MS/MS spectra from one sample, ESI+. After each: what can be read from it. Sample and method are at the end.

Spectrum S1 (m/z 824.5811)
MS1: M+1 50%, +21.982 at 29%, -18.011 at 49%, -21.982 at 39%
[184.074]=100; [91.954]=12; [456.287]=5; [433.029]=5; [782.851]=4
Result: Ion C46H83NO9P+, likely [M+H]+ of C46H82NO9P; structure open. Likely class: Glycerophospholipids. RT = 6.2 min Energy setting: 27.5.

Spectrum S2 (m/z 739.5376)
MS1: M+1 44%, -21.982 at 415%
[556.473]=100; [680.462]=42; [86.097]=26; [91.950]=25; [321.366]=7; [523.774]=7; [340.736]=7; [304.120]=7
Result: Probably SM 34:2;O3, C39H77N2O7P, as [M+Na]+. RT = 6.7 min Energy setting: 27.5.

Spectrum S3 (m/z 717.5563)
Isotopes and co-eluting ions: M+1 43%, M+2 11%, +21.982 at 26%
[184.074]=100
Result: Ion C39H78N2O7P+, likely [M+H]+ of C39H77N2O7P; structure open. RT = 6.7 min Energy setting: 27.5.

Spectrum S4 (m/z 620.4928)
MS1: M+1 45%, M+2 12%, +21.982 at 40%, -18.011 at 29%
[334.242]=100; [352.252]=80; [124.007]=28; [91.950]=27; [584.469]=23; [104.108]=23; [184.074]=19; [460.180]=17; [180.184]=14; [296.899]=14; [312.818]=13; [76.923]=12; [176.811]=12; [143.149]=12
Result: Ion C34H70NO6S+, likely [M+H]+ of C34H69NO6S; structure open. Likely class: Fatty Acyls. RT = 6.7 min Energy setting: 27.5.
Chance of each structure for C34H69NO6S [M+H]+: 0.30 Sulfobacin A, CC(C)CCCCCCCCCCCC(O)CC(=O)NC(CS(=O)(=O)O)C(O)CCCCCCCCCCCC(C)C; 0.22 CCCCCCCCCCCCCCCC(O)C(=O)NC(CS(=O)(=O)O)C(O)CCCCCCCCCCCCCC; 0.48 none of these

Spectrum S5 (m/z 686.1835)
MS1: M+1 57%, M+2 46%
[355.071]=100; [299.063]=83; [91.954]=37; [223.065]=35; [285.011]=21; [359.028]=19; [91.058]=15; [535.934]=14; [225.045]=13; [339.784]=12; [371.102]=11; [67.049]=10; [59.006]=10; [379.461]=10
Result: Likely siloxane background ion. RT = 6.4 min Energy setting: 27.5.

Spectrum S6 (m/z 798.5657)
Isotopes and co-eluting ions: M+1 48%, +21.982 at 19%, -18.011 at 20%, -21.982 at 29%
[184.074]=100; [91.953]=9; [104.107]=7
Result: Ion C44H81NO9P+, likely [M+H]+ of C44H80NO9P; structure open. Likely class: Glycerophospholipids. RT = 6.3 min Energy setting: 27.5.

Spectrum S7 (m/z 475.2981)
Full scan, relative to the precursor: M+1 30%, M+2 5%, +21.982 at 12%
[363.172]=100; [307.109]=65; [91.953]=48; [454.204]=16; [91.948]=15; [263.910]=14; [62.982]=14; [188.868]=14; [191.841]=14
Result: Ion C28H44O4P+, likely [M+H]+ of C28H43O4P; structure open. A better scan would help confirm this. RT = 6.1 min Energy setting: 27.5.
Chance of each structure for C28H43O4P [M+H]+: 0.31 bis(2,4-ditert-butylphenyl) hydrogen phosphate, CC(C)(C)c1ccc(OP(=O)(O)Oc2ccc(C(C)(C)C)cc2C(C)(C)C)c(C(C)(C)C)c1; 0.08 CC(C)(C)CC(C)(C)c1ccc(OP(=O)(O)Oc2ccc(C(C)(C)CC(C)(C)C)cc2)cc1; 0.03 bis(4-tert-butylphenyl) 2-ethylhexyl phosphate, CCCCC(CC)COP(=O)(Oc1ccc(C(C)(C)C)cc1)Oc1ccc(C(C)(C)C)cc1; 0.03 bis(3,5-ditert-butylphenyl) hydrogen phosphate, CC(C)(C)c1cc(OP(=O)(O)Oc2cc(C(C)(C)C)cc(C(C)(C)C)c2)cc(C(C)(C)C)c1; 0.55 none of these

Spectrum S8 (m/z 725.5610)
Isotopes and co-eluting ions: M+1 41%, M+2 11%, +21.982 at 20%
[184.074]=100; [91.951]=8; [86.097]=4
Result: Probably SM 36:4;O2, C41H77N2O6P, as [M+H]+. RT = 6.3 min Energy setting: 27.5.

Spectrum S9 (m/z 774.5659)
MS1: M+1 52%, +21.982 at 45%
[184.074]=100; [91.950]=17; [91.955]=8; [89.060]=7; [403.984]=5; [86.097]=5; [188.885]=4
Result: Main product ions: 184.074 C5H15NO4P+, 86.097 C5H12N+. Ion formula probably C42H81NO9P+. Likely class: Glycerophospholipids. RT = 6.6 min Energy setting: 27.5.

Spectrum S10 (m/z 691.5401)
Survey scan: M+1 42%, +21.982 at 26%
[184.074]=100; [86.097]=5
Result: Probably SM 32:1;O3, C37H75N2O7P, as [M+H]+. A better scan would help confirm this. RT = 6.4 min Energy setting: 27.5.

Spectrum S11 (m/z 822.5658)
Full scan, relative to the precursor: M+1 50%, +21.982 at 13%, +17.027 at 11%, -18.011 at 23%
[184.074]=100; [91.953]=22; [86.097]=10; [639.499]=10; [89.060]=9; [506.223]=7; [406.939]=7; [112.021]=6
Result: A weak lead: PC 38:6;O, C46H80NO9P, [M+H]+. RT = 6.6 min Energy setting: 27.5.

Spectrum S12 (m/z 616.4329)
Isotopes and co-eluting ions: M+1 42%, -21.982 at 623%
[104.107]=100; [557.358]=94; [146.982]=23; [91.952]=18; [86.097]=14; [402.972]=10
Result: Ion formula probably C31H64NNaO7P+. Likely class: Glycerophospholipids. RT = 6.6 min Energy setting: 27.5.

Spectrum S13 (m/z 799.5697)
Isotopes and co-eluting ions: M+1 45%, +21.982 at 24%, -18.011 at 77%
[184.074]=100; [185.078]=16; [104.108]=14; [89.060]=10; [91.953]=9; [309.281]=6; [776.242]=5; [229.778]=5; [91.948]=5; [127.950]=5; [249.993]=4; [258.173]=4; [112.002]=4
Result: Probably PC 36:4;O, C44H80NO9P, as [M+H]+. What was isolated is the M+1 isotope of that ion. RT = 6.1 min Energy setting: 27.5.

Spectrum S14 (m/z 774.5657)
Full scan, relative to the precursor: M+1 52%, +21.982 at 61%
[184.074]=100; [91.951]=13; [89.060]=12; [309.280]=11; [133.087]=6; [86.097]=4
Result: Ion formula probably C42H81NO9P+. Likely class: Glycerophospholipids. RT = 6.2 min Energy setting: 27.5.

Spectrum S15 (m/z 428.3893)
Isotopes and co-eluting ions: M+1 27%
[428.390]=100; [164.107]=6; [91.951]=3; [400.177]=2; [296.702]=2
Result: Composition C29H50NO+; not identified further. Another ion of the same compound would help confirm this. RT = 6.4 min Energy setting: 27.5.

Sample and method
Sample origin: Mus musculus
MS platform: Thermo Q Exactive Orbitrap
Study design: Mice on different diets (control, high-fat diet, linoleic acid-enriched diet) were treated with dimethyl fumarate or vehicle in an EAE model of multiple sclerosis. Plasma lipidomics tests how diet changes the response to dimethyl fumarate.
Treatment: vehicle
Medium: high-fat diet
Material: blood plasma
Run details: chromatography: Reversed phase; Thermo Acclaim C30 (150 x 2.1mm,3um); diet: HFD
Title: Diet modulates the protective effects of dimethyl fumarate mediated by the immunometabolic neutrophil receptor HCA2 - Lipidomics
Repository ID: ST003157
